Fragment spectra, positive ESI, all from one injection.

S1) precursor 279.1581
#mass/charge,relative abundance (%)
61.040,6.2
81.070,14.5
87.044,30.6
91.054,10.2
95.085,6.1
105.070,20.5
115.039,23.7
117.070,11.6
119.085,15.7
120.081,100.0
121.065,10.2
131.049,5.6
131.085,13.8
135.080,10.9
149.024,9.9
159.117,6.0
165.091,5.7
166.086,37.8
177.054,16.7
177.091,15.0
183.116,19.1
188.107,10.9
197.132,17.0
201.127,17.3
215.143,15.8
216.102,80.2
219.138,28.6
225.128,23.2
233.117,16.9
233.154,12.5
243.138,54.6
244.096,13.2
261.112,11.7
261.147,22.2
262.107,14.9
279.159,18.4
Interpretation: Mass differences fit 2 H2O to 243.138, C2H6O to 233.117, C2H4O2 to 219.138, CH2O2 + H2O to 215.143. Fragments with one fitting formula: 165.091 C10H13O2+, 159.117 C12H15+, 135.080 C9H11O+, 131.085 C10H11+, 121.065 C8H9O+, 120.081 C8H10N+, 119.085 C9H11+, 117.070 C9H9+, 115.039 C5H7O3+, 105.070 C8H9+, 95.085 C7H11+, 91.054 C7H7+, 87.044 C4H7O2+, 81.070 C6H9+. Commonly read as 120.081 (phenylalanine immonium), though other structures fit. Candidate ion formulas, none certain: C10H24N4O3P+ 0.37. RT = 2.9 min

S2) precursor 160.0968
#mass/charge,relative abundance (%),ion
55.055,7.3,C4H7+ (loss of C3H7NO3)
56.965,13.3,
57.070,47.4,C4H9+ (loss of C3H5NO3)
61.040,22.3,
68.050,15.5,C4H6N+ (loss of C3H8O3)
70.065,8.1,C4H8N+ (loss of C3H6O3)
71.049,8.8,C4H7O+ (loss of C3H7NO2)
72.081,43.1,C4H10N+ (loss of C3H4O3)
72.937,11.3,
76.039,35.2,C2H6NO2+ (loss of C5H8O)
85.028,7.0,C4H5O2+ (loss of C3H9NO)
85.065,27.2,C5H9O+ (loss of C2H5NO2)
86.060,13.1,C4H8NO+ (loss of C3H6O2)
90.948,8.5,
91.054,4.5,
98.024,16.7,C4H4NO2+ (loss of C3H10O)
98.060,37.5,C5H8NO+ (loss of C2H6O2)
98.987,11.2,
100.076,80.4,C5H10NO+ (loss of C2H4O2)
105.070,6.6,
113.964,24.5,
114.091,30.4,C6H12NO+ (loss of CH2O2)
114.128,14.4,
116.974,20.4,
116.997,15.1,
117.069,21.9,
118.065,10.6,
118.086,11.2,C5H12NO2+ (loss of C2H2O)
124.075,8.6,C7H10NO+ (loss of 2 H2O)
131.974,16.7,
132.969,100.0,
134.985,9.8,
135.008,27.4,
142.086,58.3,C7H12NO2+ (loss of H2O)
150.980,58.7,
160.097,34.9,precursor
Interpretation: Likely formula C7H13NO3 ([M+H]+, ion C7H14NO3+). RT = 3.0 min.
Ranked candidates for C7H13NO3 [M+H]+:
  0.07 Gly-C5:0, CCCCC(=O)NCC(=O)O
  0.04 Isovalerylglycine, CC(C)CC(=O)NCC(=O)O
  0.03 2-methylbutyrylglycine, CCC(C)C(=O)NCC(=O)O
  0.86 something else

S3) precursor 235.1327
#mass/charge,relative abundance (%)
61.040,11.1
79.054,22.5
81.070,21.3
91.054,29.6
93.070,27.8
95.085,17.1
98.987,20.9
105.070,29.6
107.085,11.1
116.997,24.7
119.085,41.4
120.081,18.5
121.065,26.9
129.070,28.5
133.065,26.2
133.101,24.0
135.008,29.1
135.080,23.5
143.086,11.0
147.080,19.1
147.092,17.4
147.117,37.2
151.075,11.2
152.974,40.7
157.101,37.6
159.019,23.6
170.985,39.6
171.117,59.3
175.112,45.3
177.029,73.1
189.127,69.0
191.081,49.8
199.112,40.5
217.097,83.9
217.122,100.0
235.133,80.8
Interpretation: Mass differences fit H2O to 217.122, CH2O2 to 189.127, C2H4O2 to 175.112, CH2O2 + H2O to 171.117. Fragments with one fitting formula: 171.117 C13H15+, 157.101 C12H13+, 147.117 C11H15+, 143.086 C11H11+, 133.101 C10H13+, 129.070 C10H9+, 121.065 C8H9O+, 119.085 C9H11+, 107.085 C8H11+, 105.070 C8H9+, 95.085 C7H11+, 93.070 C7H9+, 91.054 C7H7+, 81.070 C6H9+, 79.054 C6H7+. Commonly read as 91.054 (benzyl or tropylium), though other structures fit. RT = 2.9 min

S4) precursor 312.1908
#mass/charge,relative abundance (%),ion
130.050,6.2,C5H8NO3+ (loss of C10H18N2O)
134.096,100.0,C9H12N+ (loss of C6H14N2O4)
135.100,3.9,
161.107,22.6,C10H13N2+ (loss of C5H13NO4)
162.091,54.9,C10H12NO+ (loss of C5H14N2O3)
179.118,7.9,C10H15N2O+ (loss of C5H11NO3)
197.128,29.0,C10H17N2O2+ (loss of C5H9NO2)
221.128,7.9,C12H17N2O2+ (loss of C3H9NO2)
225.123,7.1,C11H17N2O3+ (loss of C4H9NO)
239.139,68.2,C12H19N2O3+ (loss of C3H7NO)
240.142,4.5,
249.123,11.8,C13H17N2O3+ (loss of C2H9NO)
267.134,30.7,C13H19N2O4+ (loss of C2H7N)
Interpretation: Tentative composition C15H26N3O4+. Another ion of the same compound would help confirm this. RT = 3.0 min

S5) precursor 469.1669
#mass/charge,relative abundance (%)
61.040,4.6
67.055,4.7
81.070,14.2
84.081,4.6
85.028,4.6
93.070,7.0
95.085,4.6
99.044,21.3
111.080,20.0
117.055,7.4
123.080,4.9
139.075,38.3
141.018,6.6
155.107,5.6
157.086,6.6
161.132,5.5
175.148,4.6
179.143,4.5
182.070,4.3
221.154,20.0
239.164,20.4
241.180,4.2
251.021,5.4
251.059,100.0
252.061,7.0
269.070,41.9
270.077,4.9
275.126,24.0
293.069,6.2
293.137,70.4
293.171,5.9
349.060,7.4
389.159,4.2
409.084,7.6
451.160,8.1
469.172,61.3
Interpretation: Fragments with one fitting formula: 161.132 C12H17+, 157.086 C8H13O3+, 155.107 C9H15O2+, 117.055 C5H9O3+, 111.080 C7H11O+, 99.044 C5H7O2+, 93.070 C7H9+, 81.070 C6H9+. RT = 3.0 min

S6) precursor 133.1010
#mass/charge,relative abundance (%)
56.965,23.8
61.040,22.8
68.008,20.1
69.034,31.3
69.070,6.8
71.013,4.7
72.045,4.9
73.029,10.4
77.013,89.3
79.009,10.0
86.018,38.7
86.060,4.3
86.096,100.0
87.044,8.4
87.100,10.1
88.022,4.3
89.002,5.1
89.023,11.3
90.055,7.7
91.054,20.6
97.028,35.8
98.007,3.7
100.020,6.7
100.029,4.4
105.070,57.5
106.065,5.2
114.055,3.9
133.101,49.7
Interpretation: Mass differences fit C2H4 to 105.070, C3H6 to 91.054. Fragments with one fitting formula: 105.070 C8H9+, 91.054 C7H7+. Commonly read as 91.054 (benzyl or tropylium), though other structures fit. RT = 2.9 min

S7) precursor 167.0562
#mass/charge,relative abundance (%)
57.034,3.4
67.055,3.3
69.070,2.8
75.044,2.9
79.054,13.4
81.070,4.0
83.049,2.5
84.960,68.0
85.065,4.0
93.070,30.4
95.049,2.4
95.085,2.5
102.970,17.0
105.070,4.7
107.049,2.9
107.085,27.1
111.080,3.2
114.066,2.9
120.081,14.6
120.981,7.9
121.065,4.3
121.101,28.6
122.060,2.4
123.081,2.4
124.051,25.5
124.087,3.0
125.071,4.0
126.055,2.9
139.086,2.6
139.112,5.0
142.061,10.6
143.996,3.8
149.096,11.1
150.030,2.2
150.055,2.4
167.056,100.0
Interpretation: Likely formula C6H6N4O2 ([M+H]+, ion C6H7N4O2+). Some main peaks are unassigned, so the spectrum may be mixed. RT = 3.0 min

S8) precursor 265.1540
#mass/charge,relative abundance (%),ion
59.050,100.0,C3H7O+
61.040,12.7,
84.044,3.6,
84.960,17.0,
91.054,5.9,C7H7+ (loss of C7H14N2O3)
98.987,5.8,
101.986,5.6,
103.075,15.3,C5H11O2+ (loss of C9H10N2O)
116.997,7.1,
120.081,98.1,C8H10N+ (loss of C6H11NO3)
130.050,27.7,C5H8NO3+ (loss of C9H13N)
131.070,60.7,C6H11O3+ (loss of C8H10N2)
135.008,6.5,
141.091,7.1,C8H13O2+ (loss of C6H8N2O)
144.992,30.5,
151.075,7.5,C9H11O2+ (loss of C5H10N2O)
163.003,99.7,
165.055,14.2,C9H9O3+ (loss of C5H12N2)
177.968,9.8,
181.013,11.7,
199.064,6.1,
205.024,16.2,
217.075,8.5,
243.054,7.2,
247.096,6.8,
265.153,3.3,precursor
Interpretation: Tentatively Phenylalanylvaline, CC(C)C(NC(=O)C(N)Cc1ccccc1)C(=O)O or a related isomer (C14H20N2O3, [M+H]+). This scan alone may not settle the call. RT = 2.9 min.
Ranked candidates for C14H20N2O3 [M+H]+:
  0.17 Phenylalanylvaline, CC(C)C(NC(=O)C(N)Cc1ccccc1)C(=O)O
  0.83 something else

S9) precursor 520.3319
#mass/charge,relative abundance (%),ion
61.040,4.5,
85.028,6.3,C4H5O2+
86.096,7.3,
89.060,100.0,C4H9O2+
114.066,6.3,
133.086,66.2,C6H13O3+
140.168,5.6,
158.096,7.5,C11H12N+
197.081,81.6,C10H13O4+
203.071,8.2,C12H11O3+
235.096,26.4,C13H15O4+
267.122,67.6,C14H19O5+
281.146,6.4,
407.951,5.5,
Interpretation: Tentatively undecaethylene glycol, OCCOCCOCCOCCOCCOCCOCCOCCOCCOCCOCCO (C22H46O12, [M+NH4]+). Class: Organooxygen compounds. RT = 2.9 min.
Ranked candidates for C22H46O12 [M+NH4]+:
  0.59 undecaethylene glycol, OCCOCCOCCOCCOCCOCCOCCOCCOCCOCCOCCO
  0.41 something else

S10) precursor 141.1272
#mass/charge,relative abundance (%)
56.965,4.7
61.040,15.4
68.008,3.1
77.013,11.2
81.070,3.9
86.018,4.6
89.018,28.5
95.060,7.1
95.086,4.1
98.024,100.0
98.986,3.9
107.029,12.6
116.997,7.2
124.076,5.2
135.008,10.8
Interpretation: Likely formula C9H16O ([M+H]+, ion C9H17O+). Some main peaks are unassigned, so the spectrum may be mixed. RT = 2.9 min

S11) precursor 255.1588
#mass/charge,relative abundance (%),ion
55.055,15.8,C4H7+
61.040,23.8,
69.070,25.9,C5H9+ (loss of C9H14O4)
79.054,25.5,C6H7+ (loss of C8H16O4)
81.070,29.3,C6H9+ (loss of C8H14O4)
91.054,19.2,C7H7+ (loss of C7H16O4)
93.070,32.3,C7H9+ (loss of C7H14O4)
95.085,28.8,C7H11+ (loss of C7H12O4)
98.986,29.2,
105.070,25.7,C8H9+ (loss of C6H14O4)
107.086,15.9,C8H11+ (loss of C6H12O4)
109.065,17.6,C7H9O+ (loss of C7H14O3)
116.997,35.8,
119.086,23.5,C9H11+ (loss of C5H12O4)
131.085,23.7,C10H11+ (loss of C4H12O4)
133.101,50.0,C10H13+ (loss of C4H10O4)
134.963,21.5,
135.008,32.1,
135.080,25.4,C9H11O+ (loss of C5H12O3)
152.974,69.3,
159.019,52.0,
159.117,33.6,C12H15+ (loss of C2H8O4)
161.096,19.8,C11H13O+ (loss of C3H10O3)
170.984,43.9,
173.132,49.5,C13H17+ (loss of CH6O4)
177.029,100.0,
177.128,18.4,C12H17O+ (loss of C2H6O3)
183.117,16.9,C14H15+ (loss of H8O4)
191.143,21.9,C13H19O+ (loss of CH2O2 + H2O)
194.996,35.5,
201.127,51.5,C14H17O+ (loss of 3 H2O)
213.007,21.4,
218.126,20.2,
219.138,67.7,C14H19O2+ (loss of 2 H2O)
236.137,29.5,
237.148,19.0,C14H21O3+ (loss of H2O)
Interpretation: The ion is C14H23O4+. RT = 3.0 min

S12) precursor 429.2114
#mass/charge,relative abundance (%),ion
67.055,15.1,C5H7+
69.034,21.4,C4H5O+
81.070,14.7,C6H9+
85.028,37.7,C4H5O2+
93.070,20.8,C7H9+
95.085,12.0,C7H11+
97.101,15.8,C7H13+
105.070,15.6,C8H9+
107.085,14.8,C8H11+
111.080,11.8,C7H11O+
113.023,15.5,C5H5O3+
114.066,20.2,
119.086,18.2,C9H11+
121.101,16.5,C9H13+
125.096,42.7,C8H13O+
131.034,12.7,C5H7O4+
133.101,21.4,C10H13+
135.080,18.4,C9H11O+
141.018,30.6,C6H5O4+
143.106,22.1,C8H15O2+
147.080,13.4,C10H11O+
147.117,12.3,C11H15+
157.101,15.1,C12H13+
159.028,12.0,C6H7O5+
175.112,18.7,C12H15O+
177.128,46.6,C12H17O+
189.127,25.0,C13H17O+
193.122,16.8,C12H17O2+
205.159,17.3,C14H21O+
217.124,26.7,
217.159,34.0,C15H21O+
235.134,35.0,C14H19O3+ (loss of C7H14O6)
235.169,100.0,C15H23O2+ (loss of C6H10O7)
252.126,28.8,
253.141,25.2,
253.179,23.1,C15H25O3+ (loss of C6H8O6)
Interpretation: Likely formula C21H32O9 ([M+H]+, ion C21H33O9+). RT = 3.0 min

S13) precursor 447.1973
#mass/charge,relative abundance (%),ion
55.055,17.5,C4H7+
61.040,7.7,
69.034,14.0,C4H5O+
83.060,44.9,C4H7N2+
83.085,9.4,C6H11+
84.044,100.0,C4H6NO+
85.028,76.2,C4H5O2+
97.028,13.3,C5H5O2+
97.101,42.1,C7H13+
101.071,23.3,C4H9N2O+
114.066,8.3,
125.096,79.2,C8H13O+
129.066,67.4,C5H9N2O2+
130.050,77.0,C5H8NO3+
133.101,8.4,C10H13+
141.018,18.1,C6H5O4+
142.123,60.5,C8H16NO+
147.076,15.4,C5H11N2O3+
149.096,93.5,C10H13O+
150.100,16.0,
155.045,8.6,C6H7N2O3+
157.101,8.5,C12H13+
193.123,7.7,C12H17O2+
196.061,11.6,C9H10NO4+
199.111,7.6,C14H15O+
217.123,16.0,C14H17O2+
219.138,12.7,C14H19O2+
225.159,8.0,C12H21N2O2+
227.128,10.3,C12H19O4+
235.133,13.2,C14H19O3+
253.155,29.0,C13H21N2O3+ (loss of C6H10O7)
271.166,7.6,C13H23N2O4+ (loss of C6H8O6)
287.087,34.5,C11H15N2O7+ (loss of C8H16O3)
288.070,65.1,C11H14NO8+ (loss of C8H17NO2)
305.096,17.1,
429.187,14.6,C19H29N2O9+ (loss of H2O)
Interpretation: Tentative composition C19H31N2O10+. RT = 2.9 min

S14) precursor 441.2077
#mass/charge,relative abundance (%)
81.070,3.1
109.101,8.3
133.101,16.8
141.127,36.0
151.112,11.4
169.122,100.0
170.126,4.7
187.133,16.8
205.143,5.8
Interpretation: Fragments with one fitting formula: 169.122 C10H17O2+, 151.112 C10H15O+, 141.127 C9H17O+, 133.101 C10H13+, 109.101 C8H13+. RT = 2.9 min

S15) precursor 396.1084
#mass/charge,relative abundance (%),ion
81.070,3.8,
85.028,4.8,C4H5O2+
95.085,4.3,C7H11+
97.101,4.8,C7H13+
107.085,3.5,
109.101,3.3,
114.066,12.2,
115.058,3.5,
125.096,12.9,C8H13O+
141.018,4.8,C6H5O4+
141.091,4.6,C8H13O2+
147.092,15.6,
159.092,9.0,
167.106,4.2,C10H15O2+
173.107,5.2,
175.086,5.5,
183.102,3.3,
184.105,3.1,
219.100,3.2,
221.079,4.2,C10H14NaO4+ (loss of C6H9NO3S)
291.134,10.3,
316.152,100.0,C16H23NNaO4+ (loss of SO3)
317.154,11.3,
335.123,13.5,
352.151,4.1,
378.129,5.3,
379.132,4.7,
Interpretation: Likely formula C16H23NO7S ([M+Na]+, ion C16H23NNaO7S+). Another ion of the same compound would help confirm this. RT = 2.8 min

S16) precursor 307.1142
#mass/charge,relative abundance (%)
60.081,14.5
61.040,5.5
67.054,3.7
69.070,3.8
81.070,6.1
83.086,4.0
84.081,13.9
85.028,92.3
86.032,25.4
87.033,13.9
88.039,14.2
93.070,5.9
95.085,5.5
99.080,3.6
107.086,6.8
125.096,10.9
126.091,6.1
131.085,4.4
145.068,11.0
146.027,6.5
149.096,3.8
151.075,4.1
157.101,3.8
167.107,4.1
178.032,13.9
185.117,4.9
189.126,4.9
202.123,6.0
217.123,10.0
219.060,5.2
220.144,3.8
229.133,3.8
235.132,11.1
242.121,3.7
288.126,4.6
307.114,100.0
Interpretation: Fragments with one fitting formula: 125.096 C8H13O+, 107.086 C8H11+, 95.085 C7H11+, 93.070 C7H9+, 88.039 C3H6NO2+, 85.028 C4H5O2+, 84.081 C5H10N+, 81.070 C6H9+, 60.081 C3H10N+. Commonly read as 85.028 (the acylcarnitine marker), 84.081 (lysine or pipecolate immonium), though other structures fit. Candidate ion formulas, none certain: C12H23N2O3S2+ 0.23. RT = 2.9 min

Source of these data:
Organism or sample type: Homo sapiens
Acquired on: Q Exactive
Sample metadata: method: C18 RP-UHPLC, positive mode, Q Exactive; material: urine
Title: IIN - Seed Urine Data
